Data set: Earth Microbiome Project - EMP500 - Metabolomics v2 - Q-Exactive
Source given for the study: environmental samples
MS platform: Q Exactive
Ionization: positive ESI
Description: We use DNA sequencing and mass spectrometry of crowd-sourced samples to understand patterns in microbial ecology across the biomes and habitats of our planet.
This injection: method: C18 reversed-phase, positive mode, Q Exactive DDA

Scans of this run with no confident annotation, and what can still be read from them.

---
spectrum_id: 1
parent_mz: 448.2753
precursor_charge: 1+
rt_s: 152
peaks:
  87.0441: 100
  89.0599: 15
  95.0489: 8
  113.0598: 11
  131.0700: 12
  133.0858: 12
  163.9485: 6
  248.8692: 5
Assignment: Ion formula probably C18H42NO11+. (p = 0.66).
Peak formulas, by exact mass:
  133.0858 C6H13O3+
  131.0700 C6H11O3+
  113.0598 C6H9O2+
  95.0489 C6H7O+
  89.0599 C4H9O2+
  87.0441 C4H7O2+

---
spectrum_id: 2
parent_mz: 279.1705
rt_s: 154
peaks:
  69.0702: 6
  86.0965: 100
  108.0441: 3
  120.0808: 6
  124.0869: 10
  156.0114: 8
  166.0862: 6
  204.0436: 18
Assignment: Tentatively H-Leu-Phe-OH, CC(C)CC(N)C(=O)NC(Cc1ccccc1)C(=O)O or a related isomer (C15H22N2O3, [M+H]+). Class: Carboxylic acids and derivatives. (p = 0.50).
Possible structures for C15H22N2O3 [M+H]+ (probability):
  H-Ile-Phe, CCC(C)C(N)C(=O)NC(Cc1ccccc1)C(=O)O (16%)
  H-Leu-Phe-OH, CC(C)CC(N)C(=O)NC(Cc1ccccc1)C(=O)O (12%)
  not listed (72%)
Peak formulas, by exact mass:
  166.0862 C9H12NO2+
  120.0808 C8H10N+
  86.0965 C5H12N+
  69.0702 C5H9+

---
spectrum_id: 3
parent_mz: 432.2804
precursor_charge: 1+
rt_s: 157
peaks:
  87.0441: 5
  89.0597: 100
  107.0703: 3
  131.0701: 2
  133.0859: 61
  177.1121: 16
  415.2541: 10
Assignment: [M+NH4]+ of C18H38O10, probably Nonaethylene glycol, OCCOCCOCCOCCOCCOCCOCCOCCOCCO. (p = 0.88).
Possible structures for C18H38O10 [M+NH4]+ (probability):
  Nonaethylene glycol, OCCOCCOCCOCCOCCOCCOCCOCCOCCO (88%)
  not listed (12%)
Peak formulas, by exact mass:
  415.2541 C18H39O10+ (NH3 lost)
  177.1121 C8H17O4+ (piece *CCOCCOCCOCCO)
  133.0859 C6H13O3+ (piece *CCOCCOCCO)
  89.0597 C4H9O2+ (piece *CCOCCO)
  87.0441 C4H7O2+

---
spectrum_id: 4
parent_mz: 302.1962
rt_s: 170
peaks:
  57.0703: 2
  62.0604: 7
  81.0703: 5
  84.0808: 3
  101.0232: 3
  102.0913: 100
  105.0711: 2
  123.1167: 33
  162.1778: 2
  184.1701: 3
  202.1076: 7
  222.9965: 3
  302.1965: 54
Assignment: Tentatively CC1(C)CC(OC(=O)CCC(=O)O)CC(C)(C)N1CCO (C15H27NO5, [M+H]+). (p = 0.64).
Possible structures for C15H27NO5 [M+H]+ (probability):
  CC1(C)CC(OC(=O)CCC(=O)O)CC(C)(C)N1CCO (64%)
  CC1(C)CC(O)CC(C)(C)N1CCOC(=O)CCC(=O)O (5%)
  CCON1C(C)(C)CC(OC(=O)CCC(=O)O)CC1(C)C (4%)
  CC(O)N1C(C)(C)CC(OC(=O)CCC(=O)O)CC1(C)C (3%)
  not listed (24%)
Peak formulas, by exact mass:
  302.1965 precursor
  202.1076 C9H16NO4+
  123.1167 C9H15+
  102.0913 C5H12NO+
  81.0703 C6H9+
  62.0604 C2H8NO+

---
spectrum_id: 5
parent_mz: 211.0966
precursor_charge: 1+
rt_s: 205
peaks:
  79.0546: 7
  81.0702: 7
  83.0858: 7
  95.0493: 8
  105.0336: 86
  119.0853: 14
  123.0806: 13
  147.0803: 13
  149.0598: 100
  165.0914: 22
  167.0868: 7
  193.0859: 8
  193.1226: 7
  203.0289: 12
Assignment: Tentatively 2-(2-Hydroxyethoxy)ethyl benzoate, O=C(OCCOCCO)c1ccccc1 (C11H14O4, [M+H]+). This scan alone may not settle the call. (p = 0.51).
Possible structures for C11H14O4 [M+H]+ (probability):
  2-(2-Hydroxyethoxy)ethyl benzoate, O=C(OCCOCCO)c1ccccc1 (51%)
  not listed (49%)
Peak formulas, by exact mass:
  193.0859 C11H13O3+ (H2O lost)
  165.0914 C10H13O2+ (CH2O2 lost)
  149.0598 C9H9O2+ (C2H6O2 lost)
  147.0803 C10H11O+ (CH2O2 + H2O lost)
  123.0806 C8H11O+ (C3H4O3 lost)
  119.0853 C9H11+ (C2H4O4 lost)
  105.0336 C7H5O+
  95.0493 C6H7O+
  83.0858 C6H11+
  81.0702 C6H9+
  79.0546 C6H7+

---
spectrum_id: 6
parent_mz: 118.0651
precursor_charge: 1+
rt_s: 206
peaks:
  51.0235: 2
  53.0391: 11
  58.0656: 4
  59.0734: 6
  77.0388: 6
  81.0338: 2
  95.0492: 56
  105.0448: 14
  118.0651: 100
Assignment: Ion formula probably C8H8N+.

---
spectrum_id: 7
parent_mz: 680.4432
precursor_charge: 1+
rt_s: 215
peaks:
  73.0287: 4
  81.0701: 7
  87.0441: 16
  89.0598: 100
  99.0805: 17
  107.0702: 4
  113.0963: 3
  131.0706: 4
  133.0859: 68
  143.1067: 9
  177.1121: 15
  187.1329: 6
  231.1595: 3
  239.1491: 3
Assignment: Tentatively OCCOCCOCCOCCOCCOCCOCCCCOCCOCCOCCOCCOCCOCCOCCO or a related isomer (C30H62O15, [M+NH4]+). (p = 0.52).
Possible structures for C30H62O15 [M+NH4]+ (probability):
  CCOCCOCCOCCOCCOCCOCCOCCOCCOCCOCCOCCOCCOCCOCCO (30%)
  OCCOCCOCCOCCOCCOCCOCCCCOCCOCCOCCOCCOCCOCCOCCO (17%)
  not listed (53%)
Peak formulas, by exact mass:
  187.1329 C10H19O3+
  177.1121 C8H17O4+
  143.1067 C8H15O2+
  133.0859 C6H13O3+
  107.0702 C4H11O3+
  99.0805 C6H11O+
  89.0598 C4H9O2+
  87.0441 C4H7O2+
  81.0701 C6H9+

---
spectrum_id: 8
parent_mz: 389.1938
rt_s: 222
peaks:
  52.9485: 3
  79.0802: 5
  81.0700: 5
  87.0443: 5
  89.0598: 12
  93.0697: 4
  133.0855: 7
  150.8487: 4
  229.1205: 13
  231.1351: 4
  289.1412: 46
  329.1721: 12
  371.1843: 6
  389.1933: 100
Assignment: Ion C20H30NaO6+, likely [M+Na]+ of C20H30O6; structure open. (p = 0.88).
Peak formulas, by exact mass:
  389.1933 precursor
  329.1721 C18H26NaO4+ (C2H4O2 lost)
  289.1412 C15H22NaO4+
  231.1351 C13H20NaO2+
  229.1205 C13H18NaO2+
  133.0855 C6H13O3+
  93.0697 C7H9+
  89.0598 C4H9O2+
  87.0443 C4H7O2+
  81.0700 C6H9+

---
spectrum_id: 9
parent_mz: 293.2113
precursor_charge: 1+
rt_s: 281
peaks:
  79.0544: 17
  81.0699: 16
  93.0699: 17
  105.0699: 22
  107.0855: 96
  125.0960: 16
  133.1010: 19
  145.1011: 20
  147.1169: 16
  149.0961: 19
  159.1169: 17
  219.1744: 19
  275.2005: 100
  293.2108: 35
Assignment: Likely the lipid FA 18:4;O (C18H28O3, [M+H]+). (p = 0.82).
Peak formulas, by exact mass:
  293.2108 precursor
  275.2005 C18H27O2+ (H2O lost)
  219.1744 C15H23O+ (C3H6O2 lost)
  159.1169 C12H15+
  149.0961 C10H13O+
  147.1169 C11H15+
  145.1011 C11H13+
  133.1010 C10H13+
  125.0960 C8H13O+
  107.0855 C8H11+
  105.0699 C8H9+
  93.0699 C7H9+
  81.0699 C6H9+
  79.0544 C6H7+

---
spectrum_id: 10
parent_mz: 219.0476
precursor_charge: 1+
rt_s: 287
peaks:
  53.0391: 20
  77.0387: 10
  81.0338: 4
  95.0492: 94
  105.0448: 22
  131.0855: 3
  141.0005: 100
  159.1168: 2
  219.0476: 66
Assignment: [M+H]+ of C12H10O2S, probably Diphenylsulfone, O=S(=O)(c1ccccc1)c1ccccc1. (p = 0.90).
Possible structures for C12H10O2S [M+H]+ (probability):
  Diphenylsulfone, O=S(=O)(c1ccccc1)c1ccccc1 (90%)
  not listed (10%)
Peak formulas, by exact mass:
  219.0476 precursor
  141.0005 C6H5O2S+ (piece *S(=O)(=O)c1ccccc1)
  95.0492 C6H7O+
  81.0338 C5H5O+
  77.0387 C6H5+ phenyl
  53.0391 C4H5+

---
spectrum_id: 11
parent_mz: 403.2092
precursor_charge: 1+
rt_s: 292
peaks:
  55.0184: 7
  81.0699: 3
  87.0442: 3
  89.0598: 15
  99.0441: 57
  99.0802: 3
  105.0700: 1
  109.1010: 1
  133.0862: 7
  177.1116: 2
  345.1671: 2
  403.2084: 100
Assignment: Ion formula probably C21H32NaO6+. This scan alone may not settle the call. (p = 0.72).
Peak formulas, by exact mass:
  403.2084 precursor
  99.0802 C6H11O+
  99.0441 C5H7O2+
  87.0442 C4H7O2+
  81.0699 C6H9+
  55.0184 C3H3O+

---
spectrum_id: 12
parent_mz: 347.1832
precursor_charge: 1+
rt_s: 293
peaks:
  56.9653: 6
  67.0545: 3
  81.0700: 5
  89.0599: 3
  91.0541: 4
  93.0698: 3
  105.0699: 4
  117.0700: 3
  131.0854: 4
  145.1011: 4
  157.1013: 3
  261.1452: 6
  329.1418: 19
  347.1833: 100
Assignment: Ion C18H28NaO5+, likely [M+Na]+ of C18H28O5; structure open. This ion alone may not settle the call. (p = 0.82).
Peak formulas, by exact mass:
  347.1833 precursor
  261.1452 C14H22NaO3+ (C4H6O2 lost)
  157.1013 C12H13+
  145.1011 C11H13+
  131.0854 C10H11+
  117.0700 C9H9+
  105.0699 C8H9+
  93.0698 C7H9+
  91.0541 C7H7+
  81.0700 C6H9+
  67.0545 C5H7+

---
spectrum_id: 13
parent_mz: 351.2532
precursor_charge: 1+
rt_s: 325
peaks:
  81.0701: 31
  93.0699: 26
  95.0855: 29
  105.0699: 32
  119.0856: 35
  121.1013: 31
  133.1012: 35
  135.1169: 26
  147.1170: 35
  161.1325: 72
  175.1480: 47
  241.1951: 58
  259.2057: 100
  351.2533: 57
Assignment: Likely the lipid MG 18:4 (C21H34O4, [M+H]+). (p = 0.72).
Peak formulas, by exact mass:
  351.2533 precursor
  259.2057 C18H27O+ (C3H8O3 lost)
  241.1951 C18H25+
  175.1480 C13H19+
  161.1325 C12H17+
  147.1170 C11H15+
  135.1169 C10H15+
  133.1012 C10H13+
  121.1013 C9H13+
  119.0856 C9H11+
  105.0699 C8H9+
  95.0855 C7H11+
  93.0699 C7H9+
  81.0701 C6H9+

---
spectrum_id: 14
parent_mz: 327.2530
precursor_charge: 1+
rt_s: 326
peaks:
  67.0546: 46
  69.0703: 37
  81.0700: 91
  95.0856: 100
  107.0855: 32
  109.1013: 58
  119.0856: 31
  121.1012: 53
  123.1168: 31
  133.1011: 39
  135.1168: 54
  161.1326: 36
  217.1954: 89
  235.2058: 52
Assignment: A weak lead: MG 16:2, C19H34O4, [M+H]+. (p = 0.68).
Peak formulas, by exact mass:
  235.2058 C16H27O+ (C3H8O3 lost)
  217.1954 C16H25+
  161.1326 C12H17+
  135.1168 C10H15+
  133.1011 C10H13+
  123.1168 C9H15+
  121.1012 C9H13+
  119.0856 C9H11+
  109.1013 C8H13+
  107.0855 C8H11+
  95.0856 C7H11+
  81.0700 C6H9+
  69.0703 C5H9+
  67.0546 C5H7+

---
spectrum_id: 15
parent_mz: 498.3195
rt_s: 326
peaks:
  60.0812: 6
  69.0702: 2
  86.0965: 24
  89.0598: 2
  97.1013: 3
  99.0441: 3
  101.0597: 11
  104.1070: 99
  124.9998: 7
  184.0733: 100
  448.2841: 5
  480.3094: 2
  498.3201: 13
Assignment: A weak lead: LPC 15:0;O, C23H48NO8P, [M+H]+. (p = 0.87).
Peak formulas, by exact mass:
  498.3201 precursor
  184.0733 C5H15NO4P+
  124.9998 C2H6O4P+
  104.1070 C5H14NO+
  101.0597 C5H9O2+
  86.0965 C5H12N+
  60.0812 C3H10N+

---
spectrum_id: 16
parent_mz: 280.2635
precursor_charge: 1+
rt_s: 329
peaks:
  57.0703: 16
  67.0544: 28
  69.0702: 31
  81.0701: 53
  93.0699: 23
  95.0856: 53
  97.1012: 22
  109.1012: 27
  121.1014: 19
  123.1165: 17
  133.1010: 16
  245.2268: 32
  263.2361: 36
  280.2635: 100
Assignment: A weak lead: FA 18:2 amide, C18H33NO, [M+H]+. (p = 0.65).
Peak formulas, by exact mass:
  280.2635 precursor
  263.2361 C18H31O+ (NH3 lost)
  245.2268 C18H29+ (H2O + NH3 lost)
  133.1010 C10H13+
  123.1165 C9H15+
  121.1014 C9H13+
  109.1012 C8H13+
  97.1012 C7H13+
  95.0856 C7H11+
  93.0699 C7H9+
  81.0701 C6H9+
  69.0702 C5H9+
  67.0544 C5H7+
  57.0703 C4H9+

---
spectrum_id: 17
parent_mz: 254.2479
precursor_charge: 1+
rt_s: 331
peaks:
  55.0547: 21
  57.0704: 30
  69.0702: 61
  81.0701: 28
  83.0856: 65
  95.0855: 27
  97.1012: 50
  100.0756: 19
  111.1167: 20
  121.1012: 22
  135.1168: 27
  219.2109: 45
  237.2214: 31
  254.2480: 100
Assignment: Ion C16H32NO+, likely [M+H]+ of C16H31NO; structure open. (p = 0.75).
Peak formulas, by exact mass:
  254.2480 precursor
  237.2214 C16H29O+ (NH3 lost)
  219.2109 C16H27+ (H2O + NH3 lost)
  135.1168 C10H15+
  121.1012 C9H13+
  111.1167 C8H15+
  100.0756 C5H10NO+
  97.1012 C7H13+
  95.0855 C7H11+
  83.0856 C6H11+
  81.0701 C6H9+
  69.0702 C5H9+
  57.0704 C4H9+
  55.0547 C4H7+

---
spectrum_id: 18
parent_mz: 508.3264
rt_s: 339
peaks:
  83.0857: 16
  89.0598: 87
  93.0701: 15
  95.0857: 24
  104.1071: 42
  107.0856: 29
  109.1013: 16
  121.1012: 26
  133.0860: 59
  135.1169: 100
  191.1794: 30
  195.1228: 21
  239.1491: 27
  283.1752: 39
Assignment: Tentatively CCC=CCC=CCC=CCC=CCC=CCC(=O)OCC(O)COC(OCC[N+](C)(C)C)C(=O)[O-] or a related isomer (C28H45NO7, [M+H]+). This scan alone may not settle the call. (p = 0.66).
Possible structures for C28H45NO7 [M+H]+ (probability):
  CCC=CCC=CCC=CCC=CCC=CCC(=O)OCC(O)COC(OCC[N+](C)(C)C)C(=O)[O-] (66%)
  not listed (34%)
Peak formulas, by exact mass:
  283.1752 C12H27O7+
  239.1491 C10H23O6+
  195.1228 C8H19O5+
  191.1794 C14H23+
  135.1169 C10H15+
  121.1012 C9H13+
  109.1013 C8H13+
  107.0856 C8H11+
  104.1071 C5H14NO+
  95.0857 C7H11+
  93.0701 C7H9+
  83.0857 C6H11+

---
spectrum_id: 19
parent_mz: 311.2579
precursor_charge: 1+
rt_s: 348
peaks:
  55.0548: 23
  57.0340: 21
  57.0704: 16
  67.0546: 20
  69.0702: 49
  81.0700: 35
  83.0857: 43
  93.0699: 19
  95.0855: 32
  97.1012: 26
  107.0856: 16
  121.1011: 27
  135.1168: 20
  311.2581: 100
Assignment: Ion C19H35O3+, likely [M+H-H2O]+ of C19H36O4; structure open. (p = 0.89).
Peak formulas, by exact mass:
  311.2581 precursor
  135.1168 C10H15+
  121.1011 C9H13+
  107.0856 C8H11+
  97.1012 C7H13+
  95.0855 C7H11+
  93.0699 C7H9+
  83.0857 C6H11+
  81.0700 C6H9+
  69.0702 C5H9+
  67.0546 C5H7+
  57.0704 C4H9+
  57.0340 C3H5O+
  55.0548 C4H7+

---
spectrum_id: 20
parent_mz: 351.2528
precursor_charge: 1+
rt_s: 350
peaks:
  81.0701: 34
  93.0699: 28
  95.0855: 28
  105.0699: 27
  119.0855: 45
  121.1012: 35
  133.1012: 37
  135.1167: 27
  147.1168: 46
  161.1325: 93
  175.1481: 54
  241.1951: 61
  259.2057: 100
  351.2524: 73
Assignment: Likely the lipid MG 18:4 (C21H34O4, [M+H]+). (p = 0.72).
Peak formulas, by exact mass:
  351.2524 precursor
  259.2057 C18H27O+ (C3H8O3 lost)
  241.1951 C18H25+
  175.1481 C13H19+
  161.1325 C12H17+
  147.1168 C11H15+
  135.1167 C10H15+
  133.1012 C10H13+
  121.1012 C9H13+
  119.0855 C9H11+
  105.0699 C8H9+
  95.0855 C7H11+
  93.0699 C7H9+
  81.0701 C6H9+

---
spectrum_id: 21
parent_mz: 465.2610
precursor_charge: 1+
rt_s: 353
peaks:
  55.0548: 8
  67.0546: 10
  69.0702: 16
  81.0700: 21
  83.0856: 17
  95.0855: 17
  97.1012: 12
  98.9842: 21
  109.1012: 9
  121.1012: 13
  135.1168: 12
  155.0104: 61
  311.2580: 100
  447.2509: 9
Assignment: Ion formula probably C22H42O8P+. (p = 0.81).
Peak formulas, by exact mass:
  447.2509 C22H40O7P+ (H2O lost)
  311.2580 C19H35O3+
  155.0104 C3H8O5P+
  135.1168 C10H15+
  121.1012 C9H13+
  109.1012 C8H13+
  98.9842 H4O4P+
  97.1012 C7H13+
  95.0855 C7H11+
  83.0856 C6H11+
  81.0700 C6H9+
  69.0702 C5H9+
  67.0546 C5H7+
  55.0548 C4H7+

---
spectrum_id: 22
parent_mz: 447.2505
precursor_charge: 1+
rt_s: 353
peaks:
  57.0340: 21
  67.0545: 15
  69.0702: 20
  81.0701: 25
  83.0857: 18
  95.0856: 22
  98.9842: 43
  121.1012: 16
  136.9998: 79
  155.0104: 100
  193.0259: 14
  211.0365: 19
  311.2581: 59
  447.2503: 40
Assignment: Ion formula probably C22H40O7P+. This ion alone may not settle the call. (p = 0.79).
Peak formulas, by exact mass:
  447.2503 precursor
  311.2581 C19H35O3+
  211.0365 C6H12O6P+
  193.0259 C6H10O5P+
  155.0104 C3H8O5P+
  136.9998 C3H6O4P+
  121.1012 C9H13+
  98.9842 H4O4P+
  95.0856 C7H11+
  83.0857 C6H11+
  81.0701 C6H9+
  69.0702 C5H9+
  67.0545 C5H7+
  57.0340 C3H5O+

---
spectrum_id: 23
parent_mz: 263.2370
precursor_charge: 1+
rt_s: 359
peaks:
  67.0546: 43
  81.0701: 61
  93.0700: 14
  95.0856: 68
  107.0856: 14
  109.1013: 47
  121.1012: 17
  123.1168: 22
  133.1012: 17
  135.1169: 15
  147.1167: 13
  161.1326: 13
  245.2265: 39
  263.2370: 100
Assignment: Ion formula C18H31O+; adduct and structure open. (p = 1.00).
Peak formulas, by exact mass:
  263.2370 precursor
  245.2265 C18H29+ (H2O lost)
  161.1326 C12H17+
  147.1167 C11H15+
  135.1169 C10H15+
  133.1012 C10H13+
  123.1168 C9H15+
  121.1012 C9H13+
  109.1013 C8H13+
  107.0856 C8H11+
  95.0856 C7H11+
  93.0700 C7H9+
  81.0701 C6H9+
  67.0546 C5H7+

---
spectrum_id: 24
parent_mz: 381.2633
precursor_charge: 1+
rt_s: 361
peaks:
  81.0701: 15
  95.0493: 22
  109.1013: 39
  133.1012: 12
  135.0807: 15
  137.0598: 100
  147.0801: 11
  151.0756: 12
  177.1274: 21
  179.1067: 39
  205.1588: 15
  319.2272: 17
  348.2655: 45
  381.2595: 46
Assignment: Ion formula probably C22H37O5+. This ion alone may not settle the call. (p = 0.85).
Peak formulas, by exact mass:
  381.2595 precursor
  319.2272 C20H31O3+ (C2H6O2 lost)
  205.1588 C14H21O+
  179.1067 C11H15O2+
  177.1274 C12H17O+
  151.0756 C9H11O2+
  147.0801 C10H11O+
  137.0598 C8H9O2+
  135.0807 C9H11O+
  133.1012 C10H13+
  109.1013 C8H13+
  95.0493 C6H7O+
  81.0701 C6H9+

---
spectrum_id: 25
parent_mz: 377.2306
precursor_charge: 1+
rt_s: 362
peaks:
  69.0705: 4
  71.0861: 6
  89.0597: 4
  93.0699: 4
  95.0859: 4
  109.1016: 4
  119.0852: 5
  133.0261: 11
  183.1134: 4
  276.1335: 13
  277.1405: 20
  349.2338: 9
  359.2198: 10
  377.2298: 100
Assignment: Ion formula probably C20H34NaO5+. This scan alone may not settle the call. (p = 0.82).
Peak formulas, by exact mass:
  377.2298 precursor
  359.2198 C20H32NaO4+ (H2O lost)
  277.1405 C14H22NaO4+
  276.1335 C14H21NaO4+•
  133.0261 C6H6NaO2+
  119.0852 C9H11+
  109.1016 C8H13+
  95.0859 C7H11+
  93.0699 C7H9+
  71.0861 C5H11+
  69.0705 C5H9+

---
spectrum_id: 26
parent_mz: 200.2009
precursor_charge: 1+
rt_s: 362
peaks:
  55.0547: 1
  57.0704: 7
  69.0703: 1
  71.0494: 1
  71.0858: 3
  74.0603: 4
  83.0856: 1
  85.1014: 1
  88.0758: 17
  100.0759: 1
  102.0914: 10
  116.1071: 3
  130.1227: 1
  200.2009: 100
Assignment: [M+H]+ of C12H25NO; probably Dodecanamide, CCCCCCCCCCCC(N)=O or a near isomer. Class: Fatty Acyls. (p = 0.76).
Possible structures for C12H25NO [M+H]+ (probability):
  Dodecanamide, CCCCCCCCCCCC(N)=O (76%)
  not listed (24%)
Peak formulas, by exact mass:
  200.2009 precursor
  130.1227 C7H16NO+ (C5H10 lost)
  116.1071 C6H14NO+ (C6H12 lost)
  102.0914 C5H12NO+ (C7H14 lost)
  88.0758 C4H10NO+
  83.0856 C6H11+
  74.0603 C3H8NO+
  71.0858 C5H11+
  71.0494 C4H7O+
  69.0703 C5H9+
  57.0704 C4H9+

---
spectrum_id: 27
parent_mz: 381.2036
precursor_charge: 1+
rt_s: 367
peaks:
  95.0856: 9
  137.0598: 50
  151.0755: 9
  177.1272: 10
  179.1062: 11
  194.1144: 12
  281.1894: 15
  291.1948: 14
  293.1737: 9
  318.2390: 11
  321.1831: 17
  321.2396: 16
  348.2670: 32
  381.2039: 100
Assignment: Ion formula probably C22H30NaO4+. This scan alone may not settle the call. (p = 0.80).
Possible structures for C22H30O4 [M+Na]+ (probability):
  CC(=O)OC1(C(C)=O)CCC2C3CCC4=CC(=O)CCC4C3CCC21C (20%)
  C=C1C(=O)OC2C=C(C)CCC=C(C)C(OC(C)=O)CC=C(C)CCC12 (8%)
  not listed (72%)
Peak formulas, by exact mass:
  381.2039 precursor
  321.1831 C20H26NaO2+ (C2H4O2 lost)
  291.1948 C18H27O3+ (C4H3NaO lost)
  281.1894 C20H25O+
  179.1062 C11H15O2+
  177.1272 C12H17O+
  151.0755 C9H11O2+
  137.0598 C8H9O2+
  95.0856 C7H11+

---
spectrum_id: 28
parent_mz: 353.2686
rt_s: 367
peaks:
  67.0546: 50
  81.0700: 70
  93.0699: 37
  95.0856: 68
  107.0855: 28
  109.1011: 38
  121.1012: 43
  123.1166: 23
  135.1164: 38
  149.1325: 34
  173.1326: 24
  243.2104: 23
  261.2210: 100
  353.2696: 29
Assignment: A weak lead: MG 18:3, C21H36O4, [M+H]+. (p = 0.57).
Peak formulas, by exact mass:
  353.2696 precursor
  261.2210 C18H29O+ (C3H8O3 lost)
  243.2104 C18H27+
  173.1326 C13H17+
  149.1325 C11H17+
  135.1164 C10H15+
  123.1166 C9H15+
  121.1012 C9H13+
  109.1011 C8H13+
  107.0855 C8H11+
  95.0856 C7H11+
  93.0699 C7H9+
  81.0700 C6H9+
  67.0546 C5H7+

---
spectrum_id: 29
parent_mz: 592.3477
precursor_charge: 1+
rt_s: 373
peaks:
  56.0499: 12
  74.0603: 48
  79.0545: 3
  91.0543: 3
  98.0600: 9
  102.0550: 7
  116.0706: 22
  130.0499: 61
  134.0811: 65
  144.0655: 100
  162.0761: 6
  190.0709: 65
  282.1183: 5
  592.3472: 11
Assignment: Ranked ion formulas (unconfirmed): C32H50NO9+, score 0.81. If C32H50NO9+: assigned ions: 282.1183 C10H20NO8+, 190.0709 C7H12NO5+, 162.0761 C6H12NO4+. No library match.
